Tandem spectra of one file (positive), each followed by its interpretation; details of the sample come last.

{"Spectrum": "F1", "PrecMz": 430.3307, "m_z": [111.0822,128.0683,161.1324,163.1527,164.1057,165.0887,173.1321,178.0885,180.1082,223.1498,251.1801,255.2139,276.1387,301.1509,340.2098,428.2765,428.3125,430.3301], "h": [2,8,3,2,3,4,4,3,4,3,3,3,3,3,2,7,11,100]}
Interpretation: Best ion formula, uncertain: C27H44NO3+. Eluted at 228 s.

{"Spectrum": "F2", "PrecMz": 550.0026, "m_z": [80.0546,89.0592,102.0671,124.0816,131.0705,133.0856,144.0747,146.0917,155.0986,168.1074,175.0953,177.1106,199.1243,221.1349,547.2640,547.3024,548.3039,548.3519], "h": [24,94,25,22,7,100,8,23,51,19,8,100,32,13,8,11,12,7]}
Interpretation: Low-mass fragments fit 133.0856 C6H13O3+, 131.0705 C6H11O3+, 89.0592 C4H9O2+. Commonly read as 133.0856 (polyethylene glycol unit), 89.0592 (polyethylene glycol unit), though other structures fit. Eluted at 234 s.

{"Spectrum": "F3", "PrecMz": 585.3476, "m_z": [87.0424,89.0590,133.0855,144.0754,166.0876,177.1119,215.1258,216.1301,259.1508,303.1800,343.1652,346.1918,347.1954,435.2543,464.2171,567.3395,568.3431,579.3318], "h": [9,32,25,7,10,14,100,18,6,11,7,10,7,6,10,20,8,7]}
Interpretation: Ion C27H53O13+, likely [M+H]+ of C27H52O13; structure open. This scan alone may not settle the call. Eluted at 234 s.
Assigned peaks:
  435.2543 = C21H39O9+ (C6H14O4 lost)
  303.1800 = C15H27O6+
  215.1258 = C11H19O4+
  177.1119 = C8H17O4+
  133.0855 = C6H13O3+
  89.0590 = C4H9O2+
Structure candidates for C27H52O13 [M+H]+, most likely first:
  C#CCOCCOCCOCCOCCOCCOCCOCCOCCOCCOCCOCCOCCO 24%
  something else 76%

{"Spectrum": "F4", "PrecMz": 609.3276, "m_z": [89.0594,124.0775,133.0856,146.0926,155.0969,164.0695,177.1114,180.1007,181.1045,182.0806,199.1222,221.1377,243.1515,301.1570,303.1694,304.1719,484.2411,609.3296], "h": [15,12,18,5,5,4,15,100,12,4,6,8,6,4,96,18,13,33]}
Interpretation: Ion C33H45N4O7+, likely [M+H]+ of C33H44N4O7; structure open. Likely class: Tetrapyrroles and derivatives. Eluted at 238 s.
Assigned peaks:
  609.3296 = C33H45N4O7+ precursor
  484.2411 = C26H34N3O6+ (C7H11NO lost)
  303.1694 = C17H23N2O3+
  199.1222 = C13H15N2+
  182.0806 = C9H12NO3+
  180.1007 = C10H14NO2+
  164.0695 = C9H10NO2+
  146.0926 = C5H12N3O2+
Structure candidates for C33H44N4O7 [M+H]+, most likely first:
  CCC1=C(C)C(Cc2[nH]c(Cc3[nH]c(CC4NC(=O)C(C)=C4CCO)c(C)c3CCC(=O)O)c(CCC(=O)O)c2C)NC1=O 30%
  CC=C1C(=O)NC(Cc2[nH]c(Cc3[nH]c(=CC4NC(=O)C(C)C4CC)c(=CO)c3CCC(=O)O)c(CCC(=O)O)c2C)C1C 4%
  CCC1C(=O)NC(Cc2[nH]c(Cc3[nH]c(C=C4NC(=O)C(C)C4CC)c(C)c3CCC(=O)O)c(CCC(=O)O)c2C)C1=CO 4%
  something else 62%

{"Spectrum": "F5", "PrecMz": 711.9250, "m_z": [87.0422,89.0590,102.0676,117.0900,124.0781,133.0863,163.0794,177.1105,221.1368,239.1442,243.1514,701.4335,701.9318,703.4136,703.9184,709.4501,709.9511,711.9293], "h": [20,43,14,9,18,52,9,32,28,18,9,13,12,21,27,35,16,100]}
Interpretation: Low-mass fragments fit 89.0590 C4H9O2+. Commonly read as 89.0590 (polyethylene glycol unit), though other structures fit. Eluted at 225 s.

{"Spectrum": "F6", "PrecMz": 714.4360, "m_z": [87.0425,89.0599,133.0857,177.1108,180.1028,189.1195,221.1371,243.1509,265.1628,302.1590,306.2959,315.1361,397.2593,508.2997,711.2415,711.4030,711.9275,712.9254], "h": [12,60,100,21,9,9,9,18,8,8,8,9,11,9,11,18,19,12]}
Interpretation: Low-mass fragments fit 133.0857 C6H13O3+, 89.0599 C4H9O2+, 87.0425 C4H7O2+. Commonly read as 133.0857 (polyethylene glycol unit), 89.0599 (polyethylene glycol unit), though other structures fit. Eluted at 227 s.

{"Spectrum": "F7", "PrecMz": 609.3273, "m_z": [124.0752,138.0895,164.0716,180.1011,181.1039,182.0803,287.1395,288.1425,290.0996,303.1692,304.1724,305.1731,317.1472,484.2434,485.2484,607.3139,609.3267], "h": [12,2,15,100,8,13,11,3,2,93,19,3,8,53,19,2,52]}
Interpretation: Ion C33H45N4O7+, likely [M+H]+ of C33H44N4O7; structure open. Eluted at 242 s.
Assigned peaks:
  609.3267 = C33H45N4O7+ precursor
  317.1472 = C17H21N2O4+
  303.1692 = C17H23N2O3+
  182.0803 = C9H12NO3+
  180.1011 = C10H14NO2+
  124.0752 = C7H10NO+
Structure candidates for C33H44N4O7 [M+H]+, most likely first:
  CCC1=C(C)C(Cc2[nH]c(Cc3[nH]c(CC4NC(=O)C(C)=C4CCO)c(C)c3CCC(=O)O)c(CCC(=O)O)c2C)NC1=O 30%
  CC=C1C(=O)NC(Cc2[nH]c(Cc3[nH]c(=CC4NC(=O)C(C)C4CC)c(=CO)c3CCC(=O)O)c(CCC(=O)O)c2C)C1C 4%
  CCC1C(=O)NC(Cc2[nH]c(Cc3[nH]c(C=C4NC(=O)C(C)C4CC)c(C)c3CCC(=O)O)c(CCC(=O)O)c2C)C1=CO 4%
  something else 62%

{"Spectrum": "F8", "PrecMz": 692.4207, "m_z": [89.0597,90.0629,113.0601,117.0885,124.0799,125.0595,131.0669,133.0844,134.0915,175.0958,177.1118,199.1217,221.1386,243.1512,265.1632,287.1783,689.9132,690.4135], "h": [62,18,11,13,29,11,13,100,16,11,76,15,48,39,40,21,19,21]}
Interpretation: Best ion formula, uncertain: C34H62NO13+. This scan alone may not settle the call. Eluted at 225 s.
Assigned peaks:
  287.1783 = C22H23+
  265.1632 = C12H25O6+
  221.1386 = C10H21O5+
  177.1118 = C8H17O4+
  175.0958 = C8H15O4+
  133.0844 = C6H13O3+
  125.0595 = C7H9O2+
  113.0601 = C6H9O2+
  89.0597 = C4H9O2+

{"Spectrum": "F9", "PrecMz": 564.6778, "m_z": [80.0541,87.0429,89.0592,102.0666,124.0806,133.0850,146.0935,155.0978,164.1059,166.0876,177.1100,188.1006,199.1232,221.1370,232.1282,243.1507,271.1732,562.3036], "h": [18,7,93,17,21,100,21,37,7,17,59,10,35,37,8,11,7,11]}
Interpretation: Low-mass fragments fit 89.0592 C4H9O2+, 87.0429 C4H7O2+. Commonly read as 89.0592 (polyethylene glycol unit), though other structures fit. Eluted at 234 s.

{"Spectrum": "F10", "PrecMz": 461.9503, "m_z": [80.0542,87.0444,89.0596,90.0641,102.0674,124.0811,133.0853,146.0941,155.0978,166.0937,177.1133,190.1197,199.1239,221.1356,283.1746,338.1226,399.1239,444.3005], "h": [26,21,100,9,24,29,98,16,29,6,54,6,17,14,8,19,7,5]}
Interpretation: Low-mass fragments fit 89.0596 C4H9O2+, 87.0444 C4H7O2+. Commonly read as 89.0596 (polyethylene glycol unit), though other structures fit. Eluted at 225 s.

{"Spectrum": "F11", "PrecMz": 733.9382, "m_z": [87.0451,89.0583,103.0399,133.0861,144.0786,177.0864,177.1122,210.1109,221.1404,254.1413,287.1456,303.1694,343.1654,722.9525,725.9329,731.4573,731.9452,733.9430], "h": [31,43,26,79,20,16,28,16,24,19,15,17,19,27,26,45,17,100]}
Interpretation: Low-mass fragments fit 133.0861 C6H13O3+, 89.0583 C4H9O2+. Commonly read as 133.0861 (polyethylene glycol unit), 89.0583 (polyethylene glycol unit), though other structures fit. Eluted at 227 s.

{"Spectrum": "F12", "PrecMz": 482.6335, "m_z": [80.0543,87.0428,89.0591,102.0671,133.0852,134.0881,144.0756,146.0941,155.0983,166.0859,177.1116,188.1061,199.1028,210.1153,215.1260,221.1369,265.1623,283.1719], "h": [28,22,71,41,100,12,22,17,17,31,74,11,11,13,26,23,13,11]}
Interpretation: Low-mass fragments fit 144.0756 C5H10N3O2+, 89.0591 C4H9O2+, 87.0428 C4H7O2+. Commonly read as 89.0591 (polyethylene glycol unit), though other structures fit. Eluted at 227 s.

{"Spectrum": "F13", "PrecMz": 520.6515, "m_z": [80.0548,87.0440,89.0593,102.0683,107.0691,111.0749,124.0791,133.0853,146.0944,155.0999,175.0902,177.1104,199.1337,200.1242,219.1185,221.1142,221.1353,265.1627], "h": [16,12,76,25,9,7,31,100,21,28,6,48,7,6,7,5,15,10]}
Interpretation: Low-mass fragments fit 107.0691 C4H11O3+, 89.0593 C4H9O2+, 87.0440 C4H7O2+. Commonly read as 89.0593 (polyethylene glycol unit), though other structures fit. Eluted at 231 s.

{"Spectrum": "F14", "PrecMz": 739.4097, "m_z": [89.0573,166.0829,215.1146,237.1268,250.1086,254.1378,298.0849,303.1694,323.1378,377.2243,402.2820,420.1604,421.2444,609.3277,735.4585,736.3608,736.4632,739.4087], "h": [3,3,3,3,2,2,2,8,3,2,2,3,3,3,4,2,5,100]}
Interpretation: Best ion formula, uncertain: C33H64NaO16+. Another ion of the same compound would help confirm this. Eluted at 241 s.

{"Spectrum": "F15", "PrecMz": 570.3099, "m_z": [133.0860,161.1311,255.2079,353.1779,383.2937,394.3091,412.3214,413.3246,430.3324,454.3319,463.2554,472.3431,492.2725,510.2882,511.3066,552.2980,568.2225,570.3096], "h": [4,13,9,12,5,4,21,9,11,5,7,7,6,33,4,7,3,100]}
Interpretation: Ion C29H48NO8S+, likely [M+H]+ of C29H47NO8S; structure open. Likely class: Steroids and steroid derivatives. This scan alone may not settle the call. Eluted at 226 s.
Assigned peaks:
  570.3096 = C29H48NO8S+ precursor
  552.2980 = C29H46NO7S+ (H2O lost)
  511.3066 = C28H47O6S+ (CHNO2 lost)
  510.2882 = C27H44NO6S+ (C2H4O2 lost)
  454.3319 = C26H48NO3S+ (C3O5 lost)
  353.1779 = C19H29O4S+
  255.2079 = C19H27+
  161.1311 = C12H17+

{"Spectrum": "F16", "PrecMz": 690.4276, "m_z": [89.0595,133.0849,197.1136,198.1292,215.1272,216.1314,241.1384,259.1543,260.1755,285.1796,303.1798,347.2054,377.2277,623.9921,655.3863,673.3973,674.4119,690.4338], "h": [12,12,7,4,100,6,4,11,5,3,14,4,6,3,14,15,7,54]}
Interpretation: Candidate ion formulas, none certain: C35H61N3NaO9+, score 0.17. Precursor loses NH3 to 673.3973, H2O + NH3 to 655.3863. Low-mass fragments fit 89.0595 C4H9O2+. Eluted at 239 s.

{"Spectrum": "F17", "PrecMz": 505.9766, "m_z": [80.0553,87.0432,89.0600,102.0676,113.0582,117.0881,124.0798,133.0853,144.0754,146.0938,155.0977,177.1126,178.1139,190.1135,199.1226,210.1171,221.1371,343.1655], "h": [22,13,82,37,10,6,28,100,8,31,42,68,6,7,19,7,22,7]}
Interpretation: Low-mass fragments fit 144.0754 C5H10N3O2+, 89.0600 C4H9O2+, 87.0432 C4H7O2+. Commonly read as 89.0600 (polyethylene glycol unit), though other structures fit. Eluted at 229 s.

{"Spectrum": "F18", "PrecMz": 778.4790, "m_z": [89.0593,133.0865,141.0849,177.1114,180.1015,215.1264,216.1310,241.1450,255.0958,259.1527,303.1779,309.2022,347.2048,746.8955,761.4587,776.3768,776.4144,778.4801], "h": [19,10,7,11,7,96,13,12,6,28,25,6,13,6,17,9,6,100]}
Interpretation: Ion C35H72NO17+, likely [M+NH4]+ of C35H68O17; structure open. This scan alone may not settle the call. Eluted at 242 s.
Assigned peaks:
  778.4801 = C35H72NO17+ precursor
  347.2048 = C17H31O7+
  303.1779 = C15H27O6+
  259.1527 = C13H23O5+
  241.1450 = C16H19NO+•
  215.1264 = C11H19O4+
  180.1015 = C10H14NO2+
  177.1114 = C8H17O4+
  89.0593 = C4H9O2+
Structure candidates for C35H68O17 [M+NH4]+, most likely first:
  O=C(O)CCCCCCCC(=O)OCCOCCOCCOCCOCCOCCOCCOCCOCCOCCOCCOCCOCCO (in silico) 17%
  something else 83%

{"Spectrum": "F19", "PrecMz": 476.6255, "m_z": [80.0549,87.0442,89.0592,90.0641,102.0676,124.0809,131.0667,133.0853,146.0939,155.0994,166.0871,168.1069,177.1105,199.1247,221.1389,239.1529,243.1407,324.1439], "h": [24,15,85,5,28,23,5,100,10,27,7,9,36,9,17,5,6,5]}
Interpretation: Low-mass fragments fit 89.0592 C4H9O2+, 87.0442 C4H7O2+. Commonly read as 89.0592 (polyethylene glycol unit), though other structures fit. Eluted at 226 s.

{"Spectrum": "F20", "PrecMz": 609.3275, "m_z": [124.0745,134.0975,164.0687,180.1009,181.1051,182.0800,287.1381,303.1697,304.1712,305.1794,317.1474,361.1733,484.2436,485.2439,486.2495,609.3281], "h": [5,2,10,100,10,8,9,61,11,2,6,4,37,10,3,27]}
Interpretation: Ion C33H45N4O7+, likely [M+H]+ of C33H44N4O7; structure open. Eluted at 242 s.
Assigned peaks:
  609.3281 = C33H45N4O7+ precursor
  485.2439 = C30H33N2O4+ (C3H12N2O3 lost)
  317.1474 = C17H21N2O4+
  303.1697 = C17H23N2O3+
  287.1381 = C16H19N2O3+
  182.0800 = C9H12NO3+
  180.1009 = C10H14NO2+
  124.0745 = C7H10NO+
Structure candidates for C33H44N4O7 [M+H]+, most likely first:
  CCC1=C(C)C(Cc2[nH]c(Cc3[nH]c(CC4NC(=O)C(C)=C4CCO)c(C)c3CCC(=O)O)c(CCC(=O)O)c2C)NC1=O 30%
  CC=C1C(=O)NC(Cc2[nH]c(Cc3[nH]c(=CC4NC(=O)C(C)C4CC)c(=CO)c3CCC(=O)O)c(CCC(=O)O)c2C)C1C 4%
  CCC1C(=O)NC(Cc2[nH]c(Cc3[nH]c(C=C4NC(=O)C(C)C4CC)c(C)c3CCC(=O)O)c(CCC(=O)O)c2C)C1=CO 4%
  something else 62%

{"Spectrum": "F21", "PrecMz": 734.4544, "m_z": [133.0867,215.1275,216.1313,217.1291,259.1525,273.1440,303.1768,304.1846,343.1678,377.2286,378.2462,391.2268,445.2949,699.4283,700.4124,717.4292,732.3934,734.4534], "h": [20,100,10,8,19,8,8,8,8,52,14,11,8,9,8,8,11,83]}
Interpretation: Ion C33H68NO16+, likely [M+NH4]+ of C33H64O16; structure open. This scan alone may not settle the call. Eluted at 242 s.
Assigned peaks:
  734.4534 = C33H68NO16+ precursor
  700.4124 = C32H62NO15+ (CH6O lost)
  378.2462 = C18H36NO7+
  377.2286 = C22H33O5+
  343.1678 = C24H23O2+
  303.1768 = C15H27O6+
  259.1525 = C13H23O5+
  215.1275 = C11H19O4+
Structure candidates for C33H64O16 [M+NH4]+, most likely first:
  O=C(O)CCCCCCCC(=O)OCCOCCOCCOCCOCCOCCOCCOCCOCCOCCOCCOCCO (in silico) 16%
  something else 84%

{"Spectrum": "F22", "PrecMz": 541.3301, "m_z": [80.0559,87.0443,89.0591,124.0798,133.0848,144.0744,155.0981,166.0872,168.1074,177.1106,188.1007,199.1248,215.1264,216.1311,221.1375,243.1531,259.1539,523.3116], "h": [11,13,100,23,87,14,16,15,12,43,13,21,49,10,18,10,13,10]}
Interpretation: Low-mass fragments fit 89.0591 C4H9O2+, 87.0443 C4H7O2+. Commonly read as 89.0591 (polyethylene glycol unit), though other structures fit. Eluted at 232 s.

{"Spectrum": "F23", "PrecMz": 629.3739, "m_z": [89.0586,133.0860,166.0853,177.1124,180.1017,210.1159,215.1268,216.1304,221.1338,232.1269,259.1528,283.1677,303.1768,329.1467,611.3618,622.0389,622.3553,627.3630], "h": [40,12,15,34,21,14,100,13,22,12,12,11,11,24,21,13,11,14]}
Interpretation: Ion C29H57O14+, likely [M+H]+ of C29H56O14; structure open. This scan alone may not settle the call. Eluted at 237 s.
Assigned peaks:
  611.3618 = C29H55O13+ (H2O lost)
  303.1768 = C15H27O6+
  283.1677 = C19H23O2+
  259.1528 = C13H23O5+
  215.1268 = C11H19O4+
  177.1124 = C8H17O4+
  133.0860 = C6H13O3+
  89.0586 = C4H9O2+
Structure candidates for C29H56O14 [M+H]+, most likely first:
  C#CCOCCOCCOCCOCCOCCOCCOCCOCCOCCOCCOCCOCCOCCO 31%
  something else 69%

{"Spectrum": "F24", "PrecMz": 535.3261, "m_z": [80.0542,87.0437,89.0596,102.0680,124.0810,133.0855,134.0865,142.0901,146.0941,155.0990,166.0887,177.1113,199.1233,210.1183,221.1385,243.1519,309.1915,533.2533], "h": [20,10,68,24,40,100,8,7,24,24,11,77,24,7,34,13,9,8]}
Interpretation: Best ion formula, uncertain: C30H47O8+. This scan alone may not settle the call. Eluted at 232 s.
Assigned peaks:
  87.0437 = C4H7O2+

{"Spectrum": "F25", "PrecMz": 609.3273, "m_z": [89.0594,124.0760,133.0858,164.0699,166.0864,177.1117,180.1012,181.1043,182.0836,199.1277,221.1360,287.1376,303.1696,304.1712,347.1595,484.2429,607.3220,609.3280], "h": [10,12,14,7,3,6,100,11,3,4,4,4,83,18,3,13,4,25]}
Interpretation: Ion C33H45N4O7+, likely [M+H]+ of C33H44N4O7; structure open. Eluted at 239 s.
Assigned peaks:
  303.1696 = C17H23N2O3+
  287.1376 = C16H19N2O3+
  180.1012 = C10H14NO2+
  164.0699 = C9H10NO2+
  124.0760 = C7H10NO+
Structure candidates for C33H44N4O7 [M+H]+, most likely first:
  CCC1=C(C)C(Cc2[nH]c(Cc3[nH]c(CC4NC(=O)C(C)=C4CCO)c(C)c3CCC(=O)O)c(CCC(=O)O)c2C)NC1=O 30%
  CC=C1C(=O)NC(Cc2[nH]c(Cc3[nH]c(=CC4NC(=O)C(C)C4CC)c(=CO)c3CCC(=O)O)c(CCC(=O)O)c2C)C1C 4%
  CCC1C(=O)NC(Cc2[nH]c(Cc3[nH]c(C=C4NC(=O)C(C)C4CC)c(C)c3CCC(=O)O)c(CCC(=O)O)c2C)C1=CO 4%
  something else 62%

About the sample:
Organism: Homo sapiens
Instrument: maXis
Study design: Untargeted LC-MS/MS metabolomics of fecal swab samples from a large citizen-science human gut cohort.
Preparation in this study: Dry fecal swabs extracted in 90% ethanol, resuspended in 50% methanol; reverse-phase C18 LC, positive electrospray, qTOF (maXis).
Material: feces
Clinical group: unhealthy (not otherwise specified)
Extract: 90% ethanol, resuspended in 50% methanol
Study: AmericanGut3K dataset
